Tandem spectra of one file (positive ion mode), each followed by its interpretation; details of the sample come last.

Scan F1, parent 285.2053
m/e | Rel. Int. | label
267.1952 | 100 | C16H27O3+
203.1793 | 67 | C15H23+
249.1841 | 55 | C16H25O2+
221.1896 | 26 | C15H25O+
285.2020 | 22 | C16H29O4+ precursor
109.1001 | 19 | C8H13+
157.0856 | 18 | C8H13O3+
123.1164 | 15 | C9H15+
135.1156 | 14 | C10H15+
111.0796 | 12 | C7H11O+
Assignment: Tentatively the lipid FA 16:2;O2 (C16H28O4, [M+H]+). It comes off at 7.1 min.

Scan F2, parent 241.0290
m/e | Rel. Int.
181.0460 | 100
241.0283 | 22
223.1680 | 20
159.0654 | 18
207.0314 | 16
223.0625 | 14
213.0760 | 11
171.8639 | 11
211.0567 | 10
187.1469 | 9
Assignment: The ion is C12H10NaO2S+. Another ion of the same compound would help confirm this. It comes off at 7.1 min.

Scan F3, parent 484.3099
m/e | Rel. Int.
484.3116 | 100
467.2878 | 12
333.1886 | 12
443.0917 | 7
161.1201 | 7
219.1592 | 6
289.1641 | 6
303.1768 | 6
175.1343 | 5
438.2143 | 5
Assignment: Unassigned. It comes off at 7.1 min.

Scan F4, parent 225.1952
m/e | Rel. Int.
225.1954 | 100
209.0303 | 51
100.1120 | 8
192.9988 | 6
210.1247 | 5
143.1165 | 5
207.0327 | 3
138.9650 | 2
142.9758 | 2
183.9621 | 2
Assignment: Tentative composition C13H25N2O+. It comes off at 7.1 min.

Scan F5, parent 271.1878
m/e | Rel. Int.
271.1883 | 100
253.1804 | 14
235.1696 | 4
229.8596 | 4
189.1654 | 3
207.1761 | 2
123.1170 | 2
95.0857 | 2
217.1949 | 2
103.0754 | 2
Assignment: Unknown. It comes off at 7.4 min.

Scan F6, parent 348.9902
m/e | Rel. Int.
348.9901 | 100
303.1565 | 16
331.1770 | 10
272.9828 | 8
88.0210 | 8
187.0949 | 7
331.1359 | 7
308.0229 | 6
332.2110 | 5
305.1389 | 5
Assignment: Tentative composition C9H18Cl3NaO4P+. Another ion of the same compound would help confirm this. It comes off at 7.6 min.

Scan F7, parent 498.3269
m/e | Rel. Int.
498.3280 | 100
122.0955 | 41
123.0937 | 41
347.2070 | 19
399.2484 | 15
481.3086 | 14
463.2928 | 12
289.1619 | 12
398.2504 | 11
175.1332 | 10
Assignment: Low-mass fragments fit 122.0955 C8H12N+. It comes off at 7.6 min.

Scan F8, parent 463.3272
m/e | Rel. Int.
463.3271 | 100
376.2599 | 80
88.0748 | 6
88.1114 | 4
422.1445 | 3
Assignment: Low-mass fragments fit 88.1114 C5H14N+, 88.0748 C4H10NO+. Tentative formulas, best first: C25H43N4O4+ (score 0.10, explains 77%). It comes off at 7.6 min.

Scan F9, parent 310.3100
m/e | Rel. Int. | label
310.3104 | 100 | C20H40NO+ precursor
293.2831 | 12 | C20H37O+
275.2735 | 6 | C20H35+
149.0239 | 4 | 
293.1666 | 3 | 
181.0505 | 2 | 
149.1338 | 2 | 
111.1171 | 2 | C8H15+
293.1980 | 2 | 
135.1180 | 2 | 
Assignment: Tentatively the lipid FA 20:1 amide (C20H39NO, [M+H]+). It comes off at 7.8 min.

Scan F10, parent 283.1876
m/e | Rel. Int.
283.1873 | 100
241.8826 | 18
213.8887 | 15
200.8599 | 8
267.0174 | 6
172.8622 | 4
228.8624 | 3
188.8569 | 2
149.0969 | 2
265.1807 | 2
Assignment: Tentative composition C11H27N2O6+. The call may need more than this one scan. It comes off at 8.0 min.

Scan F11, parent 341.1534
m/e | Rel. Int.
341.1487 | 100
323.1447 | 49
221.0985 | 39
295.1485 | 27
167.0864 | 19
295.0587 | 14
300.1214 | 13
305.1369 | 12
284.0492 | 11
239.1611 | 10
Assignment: Tentative composition C24H21O2+. It comes off at 8.0 min.

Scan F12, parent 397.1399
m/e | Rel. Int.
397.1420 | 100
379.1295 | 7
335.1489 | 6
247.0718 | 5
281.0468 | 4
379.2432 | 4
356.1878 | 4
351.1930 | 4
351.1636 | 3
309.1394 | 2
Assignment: Precursor loses H2O to 379.1295. It comes off at 8.1 min.

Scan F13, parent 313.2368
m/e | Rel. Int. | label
295.2273 | 100 | C18H31O3+
313.2333 | 48 | C18H33O4+ precursor
277.2159 | 11 | C18H29O2+
193.1006 | 9 | 
267.2310 | 6 | C17H31O2+
240.1334 | 4 | 
207.0326 | 4 | 
Assignment: Ion C18H33O4+, likely [M+H]+ of C18H32O4; structure open. It comes off at 8.1 min.

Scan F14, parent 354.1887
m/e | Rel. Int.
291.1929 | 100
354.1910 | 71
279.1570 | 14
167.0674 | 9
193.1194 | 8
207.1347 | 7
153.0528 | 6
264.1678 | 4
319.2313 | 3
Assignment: Precursor loses C2H5NO2 to 279.1570. Tentative formulas, best first: C16H29NNaO6+ (score 0.09, explains 81%). It comes off at 8.1 min.

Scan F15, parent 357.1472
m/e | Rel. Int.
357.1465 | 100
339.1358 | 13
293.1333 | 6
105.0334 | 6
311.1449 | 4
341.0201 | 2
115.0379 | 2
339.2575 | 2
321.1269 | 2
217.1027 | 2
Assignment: Precursor loses H2O to 339.1358. It comes off at 8.1 min.

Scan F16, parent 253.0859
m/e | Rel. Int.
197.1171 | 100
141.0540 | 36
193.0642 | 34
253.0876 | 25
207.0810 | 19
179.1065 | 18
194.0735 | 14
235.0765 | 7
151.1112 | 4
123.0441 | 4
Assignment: Tentative composition C16H13O3+. It comes off at 8.3 min.

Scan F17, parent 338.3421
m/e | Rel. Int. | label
338.3420 | 100 | C22H44NO+ precursor
281.0515 | 18 | 
321.3149 | 18 | C22H41O+
303.3055 | 9 | C22H39+
297.0837 | 3 | 
135.1168 | 2 | C10H15+
111.1167 | 2 | C8H15+
97.1010 | 2 | C7H13+
121.1000 | 2 | C9H13+
149.1327 | 2 | C11H17+
Assignment: The ion is C22H44NO+. It comes off at 8.3 min.

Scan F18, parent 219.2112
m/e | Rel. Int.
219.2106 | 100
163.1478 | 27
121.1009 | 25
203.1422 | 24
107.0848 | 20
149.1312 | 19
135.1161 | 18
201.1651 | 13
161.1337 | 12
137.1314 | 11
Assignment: The ion is C16H27+. It comes off at 8.4 min.

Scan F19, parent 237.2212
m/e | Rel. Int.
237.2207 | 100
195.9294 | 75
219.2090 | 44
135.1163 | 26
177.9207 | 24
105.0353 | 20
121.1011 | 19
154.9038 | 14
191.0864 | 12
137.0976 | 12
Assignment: The ion is C16H29O+. It comes off at 8.4 min.

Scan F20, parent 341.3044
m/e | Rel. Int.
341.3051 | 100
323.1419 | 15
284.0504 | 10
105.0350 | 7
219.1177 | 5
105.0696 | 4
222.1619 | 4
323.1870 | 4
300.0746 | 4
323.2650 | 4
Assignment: Low-mass fragments fit 105.0696 C8H9+. It comes off at 8.4 min.

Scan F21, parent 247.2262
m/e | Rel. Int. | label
57.0700 | 100 | C4H9+
71.0853 | 85 | C5H11+
107.0704 | 83 | C4H11O3+
85.1005 | 71 | C6H13+
89.0614 | 29 | 
124.0871 | 29 | 
232.1365 | 21 | 
247.2260 | 18 | C14H31O3+ precursor
172.8654 | 15 | 
141.1638 | 14 | C10H21+
Assignment: Tentatively 2-(2-decoxyethoxy)ethanol, CCCCCCCCCCOCCOCCO or a related isomer (C14H30O3, [M+H]+). Likely class: Organooxygen compounds. It comes off at 8.5 min.
Chance of each structure for C14H30O3 [M+H]+: 2-(2-decoxyethoxy)ethanol, CCCCCCCCCCOCCOCCO: 54%; 2-[2-(8-methylnonoxy)ethoxy]ethanol, CC(C)CCCCCCCOCCOCCO: 7%; 2-[2-(7-methylnonoxy)ethoxy]ethanol, CCC(C)CCCCCCOCCOCCO: 6%; something else: 33%

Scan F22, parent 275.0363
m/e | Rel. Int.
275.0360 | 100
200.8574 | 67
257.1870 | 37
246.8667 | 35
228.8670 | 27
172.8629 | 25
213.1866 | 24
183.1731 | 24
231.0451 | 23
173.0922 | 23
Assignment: Precursor loses CO2 to 231.0451. It comes off at 8.5 min.

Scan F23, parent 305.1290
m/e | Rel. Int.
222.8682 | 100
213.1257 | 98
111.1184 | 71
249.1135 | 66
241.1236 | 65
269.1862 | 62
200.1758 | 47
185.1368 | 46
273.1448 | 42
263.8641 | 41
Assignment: Tentative composition C12H27KO4P+. Another ion of the same compound would help confirm this. It comes off at 8.6 min.

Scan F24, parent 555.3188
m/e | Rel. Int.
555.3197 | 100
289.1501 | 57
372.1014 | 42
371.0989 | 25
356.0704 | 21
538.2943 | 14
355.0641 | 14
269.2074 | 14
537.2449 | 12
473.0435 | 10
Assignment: The ion is C24H54NaO8P2+. Another ion of the same compound would help confirm this. It comes off at 8.6 min.

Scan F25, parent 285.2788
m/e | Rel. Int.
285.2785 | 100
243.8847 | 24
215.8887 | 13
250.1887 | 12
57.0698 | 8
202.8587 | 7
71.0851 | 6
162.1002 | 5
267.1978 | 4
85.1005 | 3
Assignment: Tentative composition C18H37O2+. It comes off at 8.6 min.

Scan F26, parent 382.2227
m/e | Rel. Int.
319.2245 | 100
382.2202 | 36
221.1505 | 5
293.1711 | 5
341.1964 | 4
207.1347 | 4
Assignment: Tentative composition C20H32NO6+. It comes off at 8.6 min.

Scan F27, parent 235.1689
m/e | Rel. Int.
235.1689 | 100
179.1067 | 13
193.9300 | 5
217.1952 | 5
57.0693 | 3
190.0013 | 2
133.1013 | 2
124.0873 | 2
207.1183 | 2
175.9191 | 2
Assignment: Ion C15H23O2+, likely [M+H]+ of C15H22O2; structure open. It comes off at 8.7 min.

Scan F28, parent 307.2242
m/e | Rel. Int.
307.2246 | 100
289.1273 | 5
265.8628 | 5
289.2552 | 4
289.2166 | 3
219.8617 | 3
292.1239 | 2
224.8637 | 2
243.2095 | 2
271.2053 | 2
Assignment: No confident match or formula. It comes off at 8.8 min.

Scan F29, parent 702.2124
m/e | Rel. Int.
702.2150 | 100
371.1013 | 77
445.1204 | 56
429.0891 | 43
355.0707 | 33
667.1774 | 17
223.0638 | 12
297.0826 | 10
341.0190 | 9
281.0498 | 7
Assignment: Reads as siloxane background ion. It comes off at 8.9 min.

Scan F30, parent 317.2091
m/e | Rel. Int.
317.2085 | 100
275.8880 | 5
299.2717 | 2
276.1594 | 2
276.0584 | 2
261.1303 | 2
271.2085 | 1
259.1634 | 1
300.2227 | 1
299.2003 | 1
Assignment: Tentative composition C20H29O3+. The call may need more than this one scan. It comes off at 8.9 min.

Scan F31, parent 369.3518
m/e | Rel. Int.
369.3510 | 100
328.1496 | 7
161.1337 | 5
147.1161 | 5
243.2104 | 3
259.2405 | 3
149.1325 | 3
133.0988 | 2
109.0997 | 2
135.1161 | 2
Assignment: The ion is C27H45+. It comes off at 8.9 min.

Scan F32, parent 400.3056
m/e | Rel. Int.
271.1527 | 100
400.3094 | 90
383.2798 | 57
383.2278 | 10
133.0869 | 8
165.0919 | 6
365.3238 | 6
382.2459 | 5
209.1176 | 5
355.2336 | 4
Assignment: Precursor loses NH3 to 383.2798. Tentative formulas, best first: C22H42NO5+ (score 0.84, explains 44%). The first would be C22H38O5 as [M+NH4]+. Assuming C22H42NO5+: assigned ions: 383.2798 C22H39O5+, 271.1527 C14H23O5+, 209.1176 C12H17O3+. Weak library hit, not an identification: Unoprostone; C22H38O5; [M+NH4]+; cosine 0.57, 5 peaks. It comes off at 8.9 min.

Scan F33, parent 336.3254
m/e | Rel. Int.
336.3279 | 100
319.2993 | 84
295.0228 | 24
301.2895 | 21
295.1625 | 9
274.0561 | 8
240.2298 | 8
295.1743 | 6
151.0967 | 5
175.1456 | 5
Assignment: Precursor loses NH3 to 319.2993. Tentative formulas, best first: C22H42NO+ (score 0.85, explains 44%). The first would be C22H41NO as [M+H]+. Assuming C22H42NO+: fragment formulas: 319.2993 C22H39O+, 301.2895 C22H37+, 240.2298 C15H30NO+. It comes off at 8.9 min.

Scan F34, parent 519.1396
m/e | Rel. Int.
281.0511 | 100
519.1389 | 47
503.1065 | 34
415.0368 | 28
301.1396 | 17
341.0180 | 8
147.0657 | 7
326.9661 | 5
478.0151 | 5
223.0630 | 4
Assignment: Reads as siloxane background ion. It comes off at 9.0 min.

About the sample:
Source: Escherichia coli
Instrument: TripleTOF 6600
Sample metadata: time: 5 h (logarithmic phase); strain: W3110
Title: Multi-omics of E coli W3110 microbeMASST submission
